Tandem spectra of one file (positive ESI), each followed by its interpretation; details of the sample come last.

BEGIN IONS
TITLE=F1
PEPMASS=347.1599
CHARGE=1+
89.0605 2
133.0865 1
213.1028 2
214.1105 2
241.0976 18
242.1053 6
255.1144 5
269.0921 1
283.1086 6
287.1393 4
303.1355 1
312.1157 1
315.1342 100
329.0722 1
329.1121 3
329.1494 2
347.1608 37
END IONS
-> [M+H]+ of C18H22N2O5; a weak lead is COc1cc(-c2nc3c(n2O)C(=O)CC(C)(C)C3)cc(OC)c1OC or something close to it. Estimated probability 0.52. RT 169 s.
Peak formulas, by exact mass: 241.0976 C14H13N2O2+; 255.1144 C15H15N2O2+ (C3H8O3 lost); 283.1086 C16H15N2O3+ (C2H8O2 lost); 315.1342 C17H19N2O4+ (CH4O lost); 347.1608 C18H23N2O5+ precursor

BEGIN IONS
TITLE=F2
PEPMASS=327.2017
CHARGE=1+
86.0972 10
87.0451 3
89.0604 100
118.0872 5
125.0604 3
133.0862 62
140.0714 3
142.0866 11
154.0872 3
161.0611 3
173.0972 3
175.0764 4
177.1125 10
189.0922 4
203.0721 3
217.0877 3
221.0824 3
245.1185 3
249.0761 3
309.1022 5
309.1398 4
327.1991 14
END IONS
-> By mass alone: 118.0872 C5H12NO2+, 89.0604 C4H9O2+, 86.0972 C5H12N+. RT 170 s.

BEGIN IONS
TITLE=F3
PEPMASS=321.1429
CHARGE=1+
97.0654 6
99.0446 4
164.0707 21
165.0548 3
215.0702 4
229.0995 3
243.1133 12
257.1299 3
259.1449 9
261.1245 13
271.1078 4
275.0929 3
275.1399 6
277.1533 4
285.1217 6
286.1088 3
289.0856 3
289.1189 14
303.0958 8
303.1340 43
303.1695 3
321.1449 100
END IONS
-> Likely metal adduct ion. Estimated probability 0.51. RT 171 s.

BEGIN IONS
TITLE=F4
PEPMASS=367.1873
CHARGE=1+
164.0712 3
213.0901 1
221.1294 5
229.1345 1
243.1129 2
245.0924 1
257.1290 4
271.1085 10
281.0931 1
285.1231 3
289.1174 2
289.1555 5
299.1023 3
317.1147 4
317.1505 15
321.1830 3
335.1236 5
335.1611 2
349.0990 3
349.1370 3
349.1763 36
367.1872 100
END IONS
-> Best ion formula, uncertain: C18H27N2O6+. Estimated probability 0.74. RT 172 s.
Peak formulas, by exact mass: 164.0712 C9H10NO2+; 221.1294 C12H17N2O2+; 257.1290 C15H17N2O2+; 271.1085 C15H15N2O3+ (C3H12O3 lost); 285.1231 C16H17N2O3+ (C2H10O3 lost); 289.1555 C16H21N2O3+ (C2H6O3 lost); 317.1505 C17H21N2O4+ (CH6O2 lost); 321.1830 C17H25N2O4+ (CH2O2 lost); 335.1611 C17H23N2O5+ (CH4O lost); 349.1763 C18H25N2O5+ (H2O lost); 367.1872 C18H27N2O6+ precursor

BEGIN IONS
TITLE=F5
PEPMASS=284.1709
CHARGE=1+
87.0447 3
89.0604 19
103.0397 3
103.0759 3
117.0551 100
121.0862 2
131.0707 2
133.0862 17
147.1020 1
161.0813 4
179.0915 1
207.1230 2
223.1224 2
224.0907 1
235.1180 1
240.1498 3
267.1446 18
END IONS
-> Tentatively COC(=O)COCCOCCOCCOCCO (C11H22O7, [M+NH4]+). Class: Carboxylic acids and derivatives. Estimated probability 0.69. RT 173 s.
Peak formulas, by exact mass: 89.0604 C4H9O2+; 117.0551 C5H9O3+; 133.0862 C6H13O3+; 267.1446 C11H23O7+ (NH3 lost)
Ranked candidates for C11H22O7 [M+NH4]+: COC(=O)COCCOCCOCCOCCO 0.69; not listed 0.31

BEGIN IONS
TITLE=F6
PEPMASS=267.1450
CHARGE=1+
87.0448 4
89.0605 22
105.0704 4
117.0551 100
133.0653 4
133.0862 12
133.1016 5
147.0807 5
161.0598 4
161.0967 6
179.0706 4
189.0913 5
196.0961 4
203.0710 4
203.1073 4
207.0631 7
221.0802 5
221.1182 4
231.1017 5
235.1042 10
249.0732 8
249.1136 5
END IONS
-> C11H23O7+; most likely C11H22O7 as [M+H]+. No structure assigned. This scan alone may not settle the call. Estimated probability 0.93. RT 174 s.
Peak formulas, by exact mass: 87.0448 C4H7O2+; 89.0605 C4H9O2+; 105.0704 C8H9+; 117.0551 C5H9O3+; 133.0862 C6H13O3+; 133.1016 C10H13+; 147.0807 C10H11O+

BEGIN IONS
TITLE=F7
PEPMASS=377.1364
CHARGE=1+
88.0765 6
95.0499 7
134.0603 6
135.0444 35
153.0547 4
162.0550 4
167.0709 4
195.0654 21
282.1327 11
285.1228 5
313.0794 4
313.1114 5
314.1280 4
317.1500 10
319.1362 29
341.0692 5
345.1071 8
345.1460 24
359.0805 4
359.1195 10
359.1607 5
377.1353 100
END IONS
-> Best ion formula, uncertain: C21H22NaO5+. RT 177 s.

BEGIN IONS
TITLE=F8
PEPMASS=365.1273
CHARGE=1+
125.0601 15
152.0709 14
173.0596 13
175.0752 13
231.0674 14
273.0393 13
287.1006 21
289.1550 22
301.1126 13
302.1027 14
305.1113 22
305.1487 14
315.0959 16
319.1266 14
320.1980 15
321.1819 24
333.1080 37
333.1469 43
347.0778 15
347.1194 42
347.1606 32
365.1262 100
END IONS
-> C18H22ClN2O4+; most likely C18H21ClN2O4 as [M+H]+. No structure assigned. RT 177 s.

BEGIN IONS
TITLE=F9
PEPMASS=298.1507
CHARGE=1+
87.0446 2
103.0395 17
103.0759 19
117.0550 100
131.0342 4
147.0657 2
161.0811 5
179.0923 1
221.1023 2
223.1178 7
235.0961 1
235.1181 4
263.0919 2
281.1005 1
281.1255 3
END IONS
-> Tentatively COC(=O)COCCOCCOCCOCC(=O)O (C11H20O8, [M+NH4]+). Class: Carboxylic acids and derivatives. Estimated probability 0.57. RT 177 s.
Peak formulas, by exact mass: 103.0395 C4H7O3+; 103.0759 C5H11O2+; 117.0550 C5H9O3+; 131.0342 C5H7O4+; 161.0811 C7H13O4+; 223.1178 C9H19O6+ (C2H5NO2 lost); 235.1181 C10H19O6+ (CH5NO2 lost)
Ranked candidates for C11H20O8 [M+NH4]+: COC(=O)COCCOCCOCCOCC(=O)O 0.57; not listed 0.43

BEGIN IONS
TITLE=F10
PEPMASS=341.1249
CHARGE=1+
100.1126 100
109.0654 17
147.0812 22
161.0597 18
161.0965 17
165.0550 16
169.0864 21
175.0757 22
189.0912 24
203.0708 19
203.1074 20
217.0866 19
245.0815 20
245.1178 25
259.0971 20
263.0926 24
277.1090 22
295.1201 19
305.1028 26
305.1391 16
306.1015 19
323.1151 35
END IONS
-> Likely calcium adduct ion: CaC13H26O6Na+. Estimated probability 0.56. RT 178 s.

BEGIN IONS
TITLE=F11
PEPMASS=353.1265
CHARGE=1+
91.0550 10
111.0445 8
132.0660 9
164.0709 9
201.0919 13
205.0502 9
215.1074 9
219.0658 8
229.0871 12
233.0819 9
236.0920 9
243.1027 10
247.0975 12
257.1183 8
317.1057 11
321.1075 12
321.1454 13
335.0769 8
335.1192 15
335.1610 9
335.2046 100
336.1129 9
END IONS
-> Mass differences fit 2 H2O to 317.1057. By mass alone: 132.0660 C5H10NO3+, 91.0550 C7H7+. RT 178 s.

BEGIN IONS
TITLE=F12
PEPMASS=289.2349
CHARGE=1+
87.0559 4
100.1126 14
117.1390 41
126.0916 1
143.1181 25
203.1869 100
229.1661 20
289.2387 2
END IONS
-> C12H29N6O2+; most likely C12H28N6O2 as [M+H]+. No structure assigned. Estimated probability 0.71. RT 180 s.
Peak formulas, by exact mass: 100.1126 C6H14N+; 117.1390 C6H17N2+; 143.1181 C7H15N2O+; 203.1869 C9H23N4O+ (C3H6N2O lost); 229.1661 C10H21N4O2+ (C2H8N2 lost); 289.2387 C12H29N6O2+ precursor
Ranked candidates for C12H28N6O2 [M+H]+: CN(C)NC(=O)NCCCCCCNC(=O)NN(C)C 0.42; NCCNC(=O)NCCCCCCNC(=O)NCCN 0.20; not listed 0.38

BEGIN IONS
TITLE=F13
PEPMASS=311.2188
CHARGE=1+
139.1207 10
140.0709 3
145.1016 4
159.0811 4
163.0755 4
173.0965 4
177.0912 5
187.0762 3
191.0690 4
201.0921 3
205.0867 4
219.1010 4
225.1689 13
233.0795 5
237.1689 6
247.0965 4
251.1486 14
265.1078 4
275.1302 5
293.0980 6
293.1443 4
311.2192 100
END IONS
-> Best ion formula, uncertain: C12H28N6NaO2+. This ion alone may not settle the call. RT 180 s.

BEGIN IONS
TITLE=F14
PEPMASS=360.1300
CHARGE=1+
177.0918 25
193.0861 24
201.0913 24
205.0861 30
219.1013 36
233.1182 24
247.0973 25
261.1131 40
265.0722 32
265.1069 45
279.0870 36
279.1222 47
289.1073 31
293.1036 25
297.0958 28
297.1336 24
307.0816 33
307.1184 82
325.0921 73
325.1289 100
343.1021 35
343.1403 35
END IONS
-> C15H22NO9+; most likely C15H18O9 as [M+NH4]+. No structure assigned. Estimated probability 0.93. RT 181 s.
Peak formulas, by exact mass: 177.0918 C11H13O2+; 193.0861 C11H13O3+; 201.0913 C13H13O2+; 205.0861 C12H13O3+; 219.1013 C13H15O3+; 233.1182 C14H17O3+; 247.0973 C14H15O4+; 265.0722 C13H13O6+ (C2H9NO3 lost); 265.1069 C14H17O5+ (CH5NO4 lost); 279.0870 C14H15O6+ (CH7NO3 lost); 307.0816 C15H15O7+ (2 H2O + NH3 lost); 325.0921 C15H17O8+ (H2O + NH3 lost); 343.1021 C15H19O9+ (NH3 lost)

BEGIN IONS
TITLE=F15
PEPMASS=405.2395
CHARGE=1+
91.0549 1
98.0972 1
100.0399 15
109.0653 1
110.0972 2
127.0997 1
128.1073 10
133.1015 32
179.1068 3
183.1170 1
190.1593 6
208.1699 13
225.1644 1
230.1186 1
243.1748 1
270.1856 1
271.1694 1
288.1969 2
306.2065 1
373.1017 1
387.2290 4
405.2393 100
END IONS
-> Best ion formula, uncertain: C22H33N2O5+. Estimated probability 0.65. RT 181 s.
Peak formulas, by exact mass: 91.0549 C7H7+; 100.0399 C4H6NO2+; 110.0972 C7H12N+; 128.1073 C7H14NO+; 133.1015 C10H13+; 179.1068 C11H15O2+; 190.1593 C13H20N+; 208.1699 C13H22NO+; 288.1969 C18H26NO2+; 387.2290 C22H31N2O4+ (H2O lost); 405.2393 C22H33N2O5+ precursor

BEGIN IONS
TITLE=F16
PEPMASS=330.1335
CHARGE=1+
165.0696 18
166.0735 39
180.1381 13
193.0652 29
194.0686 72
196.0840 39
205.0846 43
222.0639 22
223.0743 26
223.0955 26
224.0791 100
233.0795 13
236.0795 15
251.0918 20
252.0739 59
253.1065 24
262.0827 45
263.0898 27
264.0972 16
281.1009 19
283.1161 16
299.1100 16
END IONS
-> Best ion formula, uncertain: C18H20NO5+. This scan alone may not settle the call. Much of the strong signal is not assigned to this ion. RT 182 s.

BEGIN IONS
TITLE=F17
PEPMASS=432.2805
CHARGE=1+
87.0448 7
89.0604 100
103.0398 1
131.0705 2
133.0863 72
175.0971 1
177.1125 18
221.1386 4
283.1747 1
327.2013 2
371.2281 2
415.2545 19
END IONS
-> [M+NH4]+ of C18H38O10, probably Nonaethylene glycol, OCCOCCOCCOCCOCCOCCOCCOCCOCCO. Class: Organooxygen compounds. Estimated probability 0.88. RT 182 s.
Peak formulas, by exact mass: 87.0448 C4H7O2+; 89.0604 C4H9O2+ from *CCOCCO; 133.0863 C6H13O3+ from *CCOCCOCCO; 177.1125 C8H17O4+ from *CCOCCOCCOCCO; 415.2545 C18H39O10+ (NH3 lost)
Ranked candidates for C18H38O10 [M+NH4]+: Nonaethylene glycol, OCCOCCOCCOCCOCCOCCOCCOCCOCCO 0.88; not listed 0.12

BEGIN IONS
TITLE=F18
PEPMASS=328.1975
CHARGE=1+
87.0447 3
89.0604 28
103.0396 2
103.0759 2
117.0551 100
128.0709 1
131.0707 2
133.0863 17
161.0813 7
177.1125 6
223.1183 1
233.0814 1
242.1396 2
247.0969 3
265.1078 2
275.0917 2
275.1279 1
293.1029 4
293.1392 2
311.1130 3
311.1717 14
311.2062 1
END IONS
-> [M+NH4]+ of C13H26O8; a weak lead is COC(=O)COCCOCCOCCOCCOCCO or something close to it. Estimated probability 0.52. RT 183 s.
Peak formulas, by exact mass: 89.0604 C4H9O2+; 117.0551 C5H9O3+; 133.0863 C6H13O3+; 161.0813 C7H13O4+; 177.1125 C8H17O4+; 311.1717 C13H27O8+ (NH3 lost)
Ranked candidates for C13H26O8 [M+NH4]+: COC(=O)COCCOCCOCCOCCOCCO 0.24; not listed 0.76

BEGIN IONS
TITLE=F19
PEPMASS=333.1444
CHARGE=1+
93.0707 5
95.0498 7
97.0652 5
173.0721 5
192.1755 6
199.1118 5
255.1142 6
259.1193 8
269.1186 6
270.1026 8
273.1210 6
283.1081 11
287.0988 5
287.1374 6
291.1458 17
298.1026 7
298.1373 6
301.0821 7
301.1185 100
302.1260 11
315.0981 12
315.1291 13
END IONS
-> Mass differences fit CH4O to 301.1185. Tentative formulas, best first: C17H21N2O5+ 0.85. If right, neutral C17H20N2O5, [M+H]+. Assuming C17H21N2O5+: peaks explained: 301.1185 C16H17N2O4+, 283.1081 C16H15N2O3+, 255.1142 C15H15N2O2+, 199.1118 C14H15O+, 173.0721 C10H9N2O+, 97.0652 C6H9O+, 95.0498 C6H7O+, 93.0707 C7H9+. RT 183 s.

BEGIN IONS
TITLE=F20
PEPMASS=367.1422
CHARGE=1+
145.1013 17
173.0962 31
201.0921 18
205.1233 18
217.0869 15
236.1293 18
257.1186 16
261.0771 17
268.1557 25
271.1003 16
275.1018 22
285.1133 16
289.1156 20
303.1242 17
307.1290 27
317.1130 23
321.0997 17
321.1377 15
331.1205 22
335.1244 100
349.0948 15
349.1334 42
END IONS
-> Mass differences fit H2O to 349.1334, CH2O2 to 321.1377. By mass alone: 145.1013 C11H13+. RT 183 s.

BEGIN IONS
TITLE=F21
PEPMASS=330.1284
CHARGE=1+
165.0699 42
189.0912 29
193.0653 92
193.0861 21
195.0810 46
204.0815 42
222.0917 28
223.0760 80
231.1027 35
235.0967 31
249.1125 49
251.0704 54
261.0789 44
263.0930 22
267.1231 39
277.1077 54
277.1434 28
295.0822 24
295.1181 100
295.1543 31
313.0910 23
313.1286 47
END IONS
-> Likely calcium adduct ion: CaC13H26N2O3S+. Estimated probability 0.51. RT 184 s.

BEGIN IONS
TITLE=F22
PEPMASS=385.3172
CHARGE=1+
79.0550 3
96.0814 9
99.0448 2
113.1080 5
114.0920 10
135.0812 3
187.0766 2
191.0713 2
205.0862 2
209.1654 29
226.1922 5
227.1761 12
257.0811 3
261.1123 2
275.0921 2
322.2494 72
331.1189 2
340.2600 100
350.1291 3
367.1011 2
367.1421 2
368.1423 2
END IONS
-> Mass differences fit C2H7N to 340.2600. By mass alone: 114.0920 C6H12NO+, 113.1080 C6H13N2+, 96.0814 C6H10N+. Tentative formulas, best first: C20H41N4O3+ 0.27. RT 184 s.

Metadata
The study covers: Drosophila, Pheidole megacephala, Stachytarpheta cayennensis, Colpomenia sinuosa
Instrument: Q Exactive
This injection: extract: methanol (100%); latitude and longitude as deposited: 21.63 N, 158.05 W; method: C18 reverse phase, positive mode, Q Exactive; material: seawater dissolved organic matter
Study: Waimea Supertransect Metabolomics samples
